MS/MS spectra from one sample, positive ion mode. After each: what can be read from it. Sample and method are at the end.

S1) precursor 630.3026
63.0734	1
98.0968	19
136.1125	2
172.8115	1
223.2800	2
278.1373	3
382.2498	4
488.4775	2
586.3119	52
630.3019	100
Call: Neutral losses: CO2 to 586.3119. Small ions: 98.0968 C6H12N+. Ranked ion formulas (unconfirmed): C32H44N3O10+ 0.12. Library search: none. It comes off at 243 s.

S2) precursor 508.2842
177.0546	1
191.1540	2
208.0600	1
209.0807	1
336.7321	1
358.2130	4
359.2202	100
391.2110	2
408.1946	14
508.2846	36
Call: Ranked ion formulas (unconfirmed): C26H42N3O5S+ 0.33. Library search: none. It comes off at 241 s.

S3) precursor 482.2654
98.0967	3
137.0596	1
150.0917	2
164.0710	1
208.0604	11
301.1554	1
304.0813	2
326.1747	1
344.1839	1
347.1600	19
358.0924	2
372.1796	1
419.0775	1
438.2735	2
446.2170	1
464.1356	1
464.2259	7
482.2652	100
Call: Small ions: 150.0917 C9H12NO+, 98.0967 C6H12N+. No confident formula. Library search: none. It comes off at 241 s.

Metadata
Source: Baptisia
Instrument: Orbitrap Fusion
Setting: botanical garden, adult live plants
Study: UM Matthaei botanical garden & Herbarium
Tags: Plant peptides
MassIVE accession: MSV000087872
